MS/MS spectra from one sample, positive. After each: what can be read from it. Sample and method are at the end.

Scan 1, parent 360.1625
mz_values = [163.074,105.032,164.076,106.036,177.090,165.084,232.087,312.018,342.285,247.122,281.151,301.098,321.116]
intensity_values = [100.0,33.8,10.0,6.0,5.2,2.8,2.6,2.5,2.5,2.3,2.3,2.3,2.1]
Ion formula probably C16H26NO8+. A better scan would help confirm this. Retention time: 53 s.
Fragment ions: 177.090 C11H13O2+; 163.074 C10H11O2+; 105.032 C7H5O+

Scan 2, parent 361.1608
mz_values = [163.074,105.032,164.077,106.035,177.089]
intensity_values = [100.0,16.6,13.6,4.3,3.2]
Ion formula probably C20H25O6+. This ion alone may not settle the call. Retention time: 61 s.
Fragment ions: 163.074 C10H11O2+; 105.032 C7H5O+

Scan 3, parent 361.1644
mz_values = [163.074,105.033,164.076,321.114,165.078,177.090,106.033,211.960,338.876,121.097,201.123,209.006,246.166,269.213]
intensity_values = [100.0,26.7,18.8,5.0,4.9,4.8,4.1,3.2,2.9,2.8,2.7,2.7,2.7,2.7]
Ion formula probably C20H25O6+. This ion alone may not settle the call. Retention time: 83 s.
Fragment ions: 177.090 C11H13O2+; 163.074 C10H11O2+; 105.033 C7H5O+

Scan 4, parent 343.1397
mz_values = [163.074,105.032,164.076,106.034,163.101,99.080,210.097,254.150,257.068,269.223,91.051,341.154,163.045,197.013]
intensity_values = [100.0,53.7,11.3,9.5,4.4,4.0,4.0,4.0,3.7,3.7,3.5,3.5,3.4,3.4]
Ion formula probably C16H23O8+. This ion alone may not settle the call. Retention time: 94 s.
Fragment ions: 163.074 C10H11O2+; 105.032 C7H5O+; 99.080 C6H11O+

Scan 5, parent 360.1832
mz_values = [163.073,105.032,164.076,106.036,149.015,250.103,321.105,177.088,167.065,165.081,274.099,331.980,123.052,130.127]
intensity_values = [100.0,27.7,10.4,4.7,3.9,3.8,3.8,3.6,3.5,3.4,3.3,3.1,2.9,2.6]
Likely Di(propylene glycol) dibenzoate, CC(COCC(C)OC(=O)c1ccccc1)OC(=O)c1ccccc1 or a close isomer (C20H22O5, [M+NH4]+). Class: Benzene and substituted derivatives. Retention time: 94 s.
Fragment ions: 163.073 C10H11O2+; 105.032 C7H5O+
Possible structures for C20H22O5 [M+NH4]+ (probability): Di(propylene glycol) dibenzoate, CC(COCC(C)OC(=O)c1ccccc1)OC(=O)c1ccccc1, p=0.30; 2-(2-benzoyloxypropoxy)propyl benzoate, CC(COC(=O)c1ccccc1)OCC(C)OC(=O)c1ccccc1, p=0.14; 2-(1-benzoyloxypropan-2-yloxy)propyl benzoate, CC(COC(=O)c1ccccc1)OC(C)COC(=O)c1ccccc1, p=0.06; 3-(3-benzoyloxypropoxy)propyl benzoate, O=C(OCCCOCCCOC(=O)c1ccccc1)c1ccccc1, p=0.04; none of these, p=0.46

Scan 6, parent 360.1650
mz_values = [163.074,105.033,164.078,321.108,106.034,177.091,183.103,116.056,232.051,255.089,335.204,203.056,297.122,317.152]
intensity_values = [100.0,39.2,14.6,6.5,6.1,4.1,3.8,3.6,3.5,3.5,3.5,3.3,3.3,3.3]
Ion C16H26NO8+, likely [M+NH4]+ of C16H22O8; structure open. A better scan would help confirm this. Retention time: 114 s.
Fragment ions: 177.091 C11H13O2+; 163.074 C10H11O2+; 105.033 C7H5O+

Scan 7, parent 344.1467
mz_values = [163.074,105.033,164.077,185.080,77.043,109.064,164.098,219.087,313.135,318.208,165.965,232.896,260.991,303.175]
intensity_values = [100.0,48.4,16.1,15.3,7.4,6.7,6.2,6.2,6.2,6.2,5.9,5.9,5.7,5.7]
Ion formula probably C19H22NO5+. A better scan would help confirm this. Retention time: 115 s.
Fragment ions: 185.080 C9H13O4+; 163.074 C10H11O2+; 109.064 C7H9O+; 105.033 C7H5O+

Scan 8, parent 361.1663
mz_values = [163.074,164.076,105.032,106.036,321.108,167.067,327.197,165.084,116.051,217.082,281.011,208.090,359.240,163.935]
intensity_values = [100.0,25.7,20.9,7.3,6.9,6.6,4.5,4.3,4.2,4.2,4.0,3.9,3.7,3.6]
Ion formula probably C20H25O6+. This ion alone may not settle the call. Retention time: 133 s.
Fragment ions: 163.074 C10H11O2+; 105.032 C7H5O+

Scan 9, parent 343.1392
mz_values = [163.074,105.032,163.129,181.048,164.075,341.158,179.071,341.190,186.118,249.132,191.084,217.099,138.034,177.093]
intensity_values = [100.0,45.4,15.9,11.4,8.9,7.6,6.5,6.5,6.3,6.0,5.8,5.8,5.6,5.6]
Ion formula probably C17H19N4O4+. A better scan would help confirm this. Retention time: 171 s.
Fragment ions: 191.084 C15H11+; 163.074 C10H11O2+; 105.032 C7H5O+

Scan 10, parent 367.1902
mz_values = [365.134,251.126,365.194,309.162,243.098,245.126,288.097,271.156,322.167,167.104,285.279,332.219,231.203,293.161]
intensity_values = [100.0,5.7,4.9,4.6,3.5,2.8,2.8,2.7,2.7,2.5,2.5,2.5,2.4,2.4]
Ion formula probably C21H28NaO4+. This ion alone may not settle the call. Some main peaks are unassigned, so the spectrum may be mixed. Retention time: 195 s.

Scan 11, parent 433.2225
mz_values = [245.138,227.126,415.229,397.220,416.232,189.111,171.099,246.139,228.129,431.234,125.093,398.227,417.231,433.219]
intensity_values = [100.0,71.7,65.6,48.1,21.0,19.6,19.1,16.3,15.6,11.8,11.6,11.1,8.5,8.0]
Ion formula probably C24H33O7+. This spectrum alone may not be enough to confirm it. Retention time: 254 s.
Fragment ions: 433.219 precursor; 245.138 C12H21O5+; 227.126 C12H19O4+; 189.111 C9H17O4+; 171.099 C9H15O3+

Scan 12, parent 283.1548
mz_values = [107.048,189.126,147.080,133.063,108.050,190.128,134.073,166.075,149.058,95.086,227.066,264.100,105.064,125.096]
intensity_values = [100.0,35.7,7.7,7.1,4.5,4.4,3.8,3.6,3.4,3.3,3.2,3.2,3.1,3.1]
Ion formula probably C15H23O5+. Retention time: 257 s.
Fragment ions: 189.126 C13H17O+ (C2H6O4 lost); 147.080 C10H11O+; 133.063 C9H9O+; 107.048 C7H7O+

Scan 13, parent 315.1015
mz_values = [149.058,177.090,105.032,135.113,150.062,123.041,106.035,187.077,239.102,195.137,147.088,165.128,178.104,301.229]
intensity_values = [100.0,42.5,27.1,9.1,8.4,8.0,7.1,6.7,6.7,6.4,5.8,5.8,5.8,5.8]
Ion formula probably C12H28OPS3+. This spectrum alone may not be enough to confirm it. Some main peaks are unassigned, so the spectrum may be mixed. Retention time: 290 s.

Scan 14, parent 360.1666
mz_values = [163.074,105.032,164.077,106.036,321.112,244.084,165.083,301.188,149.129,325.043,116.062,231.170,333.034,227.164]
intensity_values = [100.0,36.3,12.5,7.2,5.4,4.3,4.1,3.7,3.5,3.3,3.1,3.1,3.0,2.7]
Ion C16H26NO8+, likely [M+NH4]+ of C16H22O8; structure open. A better scan would help confirm this. Retention time: 291 s.
Fragment ions: 163.074 C10H11O2+; 105.032 C7H5O+

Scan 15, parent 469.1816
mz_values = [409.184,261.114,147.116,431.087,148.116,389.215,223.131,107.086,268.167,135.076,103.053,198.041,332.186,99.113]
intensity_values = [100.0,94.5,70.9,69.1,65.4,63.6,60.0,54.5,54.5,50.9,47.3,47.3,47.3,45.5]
Ion formula probably C24H30NaO8+. A better scan would help confirm this. Retention time: 291 s.

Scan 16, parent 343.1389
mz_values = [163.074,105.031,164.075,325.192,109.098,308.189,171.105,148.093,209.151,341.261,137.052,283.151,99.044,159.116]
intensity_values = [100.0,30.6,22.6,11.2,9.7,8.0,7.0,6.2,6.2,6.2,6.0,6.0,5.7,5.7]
Ion formula probably C16H23O8+. This ion alone may not settle the call. Retention time: 320 s.
Fragment ions: 209.151 C13H21O2+; 163.074 C10H11O2+; 159.116 C12H15+; 105.031 C7H5O+; 99.044 C5H7O2+

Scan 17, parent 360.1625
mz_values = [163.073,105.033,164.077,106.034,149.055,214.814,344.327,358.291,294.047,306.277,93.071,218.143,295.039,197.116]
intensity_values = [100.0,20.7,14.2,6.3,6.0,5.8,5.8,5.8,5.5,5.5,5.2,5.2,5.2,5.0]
Ion C16H26NO8+, likely [M+NH4]+ of C16H22O8; structure open. A better scan would help confirm this. Retention time: 321 s.
Fragment ions: 197.116 C11H17O3+; 163.073 C10H11O2+; 105.033 C7H5O+; 93.071 C7H9+

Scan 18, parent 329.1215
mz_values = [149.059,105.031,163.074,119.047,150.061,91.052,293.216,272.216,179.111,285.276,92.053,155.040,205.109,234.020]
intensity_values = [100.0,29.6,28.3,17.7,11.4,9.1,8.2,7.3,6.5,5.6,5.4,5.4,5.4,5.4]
Ion C16H17N4O4+, likely [M+H]+ of C16H16N4O4; structure open. A better scan would help confirm this. Retention time: 342 s.
Fragment ions: 163.074 C10H11O2+; 149.059 C9H9O2+; 91.052 C7H7+

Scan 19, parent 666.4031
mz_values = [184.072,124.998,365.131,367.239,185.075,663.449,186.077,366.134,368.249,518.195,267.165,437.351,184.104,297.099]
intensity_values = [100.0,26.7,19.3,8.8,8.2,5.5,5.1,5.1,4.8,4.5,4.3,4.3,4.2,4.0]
Probably PC 24:2;O3, C32H60NO11P, as [M+H]+. A better scan would help confirm this. Retention time: 384 s.
Fragment ions: 367.239 C21H36O3P+; 184.072 C5H15NO4P+; 124.998 C2H6O4P+

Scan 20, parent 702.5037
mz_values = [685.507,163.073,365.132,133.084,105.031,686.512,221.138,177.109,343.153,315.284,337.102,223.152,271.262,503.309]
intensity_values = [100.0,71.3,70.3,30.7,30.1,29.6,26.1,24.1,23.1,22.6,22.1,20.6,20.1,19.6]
Ion formula probably C38H73NO8P+. This spectrum alone may not be enough to confirm it. Retention time: 395 s.
Fragment ions: 503.309 C26H48O7P+; 271.262 C17H35O2+; 223.152 C10H23O5+; 163.073 C10H11O2+; 105.031 C7H5O+

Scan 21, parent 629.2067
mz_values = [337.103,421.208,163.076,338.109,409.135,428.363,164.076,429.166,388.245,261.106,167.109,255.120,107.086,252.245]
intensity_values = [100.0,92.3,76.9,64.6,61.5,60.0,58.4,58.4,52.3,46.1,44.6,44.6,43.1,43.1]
Ion formula probably C26H38NaO16+. This ion alone may not settle the call. Retention time: 416 s.
Fragment ions: 421.208 C19H33O10+; 409.135 C16H25O12+; 261.106 C13H18NaO4+; 163.076 C10H11O2+; 107.086 C8H11+

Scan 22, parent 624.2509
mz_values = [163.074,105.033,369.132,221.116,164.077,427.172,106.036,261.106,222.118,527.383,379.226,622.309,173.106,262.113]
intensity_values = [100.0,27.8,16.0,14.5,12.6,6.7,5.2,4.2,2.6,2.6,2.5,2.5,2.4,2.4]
Ion formula probably C26H42NO16+. A better scan would help confirm this. Retention time: 418 s.
Fragment ions: 427.172 C24H27O7+; 221.116 C13H17O3+; 163.074 C10H11O2+; 105.033 C7H5O+

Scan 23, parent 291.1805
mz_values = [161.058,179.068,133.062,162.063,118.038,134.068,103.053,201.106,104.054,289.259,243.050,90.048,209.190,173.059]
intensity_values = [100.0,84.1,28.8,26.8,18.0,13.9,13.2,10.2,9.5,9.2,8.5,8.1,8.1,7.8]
Ion formula probably C15H23N4O2+. Retention time: 431 s.
Fragment ions: 173.059 C11H9O2+; 161.058 C10H9O2+; 118.038 C6H4N3+; 103.053 C8H7+
Possible structures for C15H22N4O2 [M+H]+ (probability): COc1ccc(C=CC(=O)NCCCCNC(=N)N)cc1 (in silico), p=0.16; none of these, p=0.84

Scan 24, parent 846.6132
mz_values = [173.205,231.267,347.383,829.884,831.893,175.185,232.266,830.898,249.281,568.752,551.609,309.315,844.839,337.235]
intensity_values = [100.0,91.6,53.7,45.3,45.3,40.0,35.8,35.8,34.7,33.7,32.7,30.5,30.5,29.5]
Ion formula probably C46H89NO10P+. A better scan would help confirm this. Retention time: 460 s.

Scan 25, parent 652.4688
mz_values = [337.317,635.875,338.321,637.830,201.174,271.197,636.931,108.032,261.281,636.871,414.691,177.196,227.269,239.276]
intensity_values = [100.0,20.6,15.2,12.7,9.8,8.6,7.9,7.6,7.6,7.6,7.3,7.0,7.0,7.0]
Ion formula probably C35H68NNaO6P+. This ion alone may not settle the call. Some main peaks are unassigned, so the spectrum may be mixed. Retention time: 463 s.

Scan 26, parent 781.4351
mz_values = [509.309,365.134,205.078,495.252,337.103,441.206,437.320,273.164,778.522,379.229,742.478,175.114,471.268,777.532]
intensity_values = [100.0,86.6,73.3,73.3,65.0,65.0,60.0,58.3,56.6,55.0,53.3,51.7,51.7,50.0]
Ion C39H66NaO14+, likely [M+Na]+ of C39H66O14; structure open. This ion alone may not settle the call. Retention time: 467 s.
Fragment ions: 471.268 C26H40NaO6+; 379.229 C18H35O8+

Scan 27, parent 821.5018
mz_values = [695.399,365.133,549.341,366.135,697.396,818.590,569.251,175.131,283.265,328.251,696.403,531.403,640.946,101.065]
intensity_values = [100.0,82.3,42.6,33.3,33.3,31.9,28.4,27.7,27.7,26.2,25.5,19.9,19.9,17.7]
Ion C43H74NaO13+, likely [M+Na]+ of C43H74O13; structure open. This ion alone may not settle the call. Retention time: 547 s.
Fragment ions: 283.265 C18H35O2+; 175.131 C9H19O3+

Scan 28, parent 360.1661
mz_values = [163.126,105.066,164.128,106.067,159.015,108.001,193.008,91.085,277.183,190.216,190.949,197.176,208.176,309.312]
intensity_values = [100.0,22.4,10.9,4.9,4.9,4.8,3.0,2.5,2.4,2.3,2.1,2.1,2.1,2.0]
Ion formula probably C16H26NO8+. A better scan would help confirm this. Some main peaks are unassigned, so the spectrum may be mixed. Retention time: 578 s.

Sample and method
Organism: Homo sapiens
Acquired on: maXis
Material: skin swab
Dataset: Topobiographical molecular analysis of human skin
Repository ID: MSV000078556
